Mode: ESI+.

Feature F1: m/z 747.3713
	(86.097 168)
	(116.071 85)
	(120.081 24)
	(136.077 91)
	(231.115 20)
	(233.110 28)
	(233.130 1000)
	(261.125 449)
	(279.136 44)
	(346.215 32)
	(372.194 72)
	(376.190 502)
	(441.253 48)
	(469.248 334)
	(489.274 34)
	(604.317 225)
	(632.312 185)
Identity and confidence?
Ion C39H51N6O9+, likely [M+H]+ of C39H50N6O9; structure open. It comes off at 6.8 min.
Fragment ions: 86.097: C5H12N+ | 116.071: C5H10NO2+ | 136.077: C8H10NO+ | 261.125: C17H15N3+• | 279.136: C15H15N6+ | 376.190: C24H26NO3+ | 441.253: C29H33N2O2+ | 469.248: C30H33N2O3+ | 604.317: C38H42N3O4+
Structure candidates for C39H50N6O9 [M+H]+, most likely first: CC(C)CC(NC(=O)C(Cc1ccccc1)NC(=O)C1CCC(=O)N1)C(=O)N1CCCC1C(=O)NC(Cc1ccc(O)cc1)C(=O)N1CCCC1C(=O)O (in silico) (18%) | other (82%)

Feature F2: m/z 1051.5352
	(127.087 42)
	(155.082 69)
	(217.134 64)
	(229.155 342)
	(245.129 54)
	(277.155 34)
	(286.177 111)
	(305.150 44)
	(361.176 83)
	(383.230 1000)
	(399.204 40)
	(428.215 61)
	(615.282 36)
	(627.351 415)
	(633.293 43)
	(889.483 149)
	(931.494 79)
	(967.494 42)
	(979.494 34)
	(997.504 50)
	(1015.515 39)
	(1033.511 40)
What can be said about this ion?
Precursor loses C6H10O5 to 889.483. By mass alone: 155.082 C7H11N2O2+. Formula: undetermined. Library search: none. It comes off at 6.8 min.

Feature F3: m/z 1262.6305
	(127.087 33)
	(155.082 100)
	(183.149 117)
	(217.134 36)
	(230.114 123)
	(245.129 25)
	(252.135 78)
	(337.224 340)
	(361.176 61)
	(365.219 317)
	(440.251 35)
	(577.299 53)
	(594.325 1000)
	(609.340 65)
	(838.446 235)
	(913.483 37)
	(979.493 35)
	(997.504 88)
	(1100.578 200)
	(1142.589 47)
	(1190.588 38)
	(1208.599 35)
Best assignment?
Precursor loses C6H10O5 to 1100.578. By mass alone: 155.082 C7H11N2O2+. Formula: undetermined. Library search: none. It comes off at 6.8 min.

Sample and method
Instrument: Orbitrap Fusion Lumos
Preparation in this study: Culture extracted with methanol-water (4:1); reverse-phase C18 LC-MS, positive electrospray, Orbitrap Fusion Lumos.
Extract: methanol-water (4:1)
Run type: medium control
Method: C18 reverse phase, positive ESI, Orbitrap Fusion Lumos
Material: culture
Treatment: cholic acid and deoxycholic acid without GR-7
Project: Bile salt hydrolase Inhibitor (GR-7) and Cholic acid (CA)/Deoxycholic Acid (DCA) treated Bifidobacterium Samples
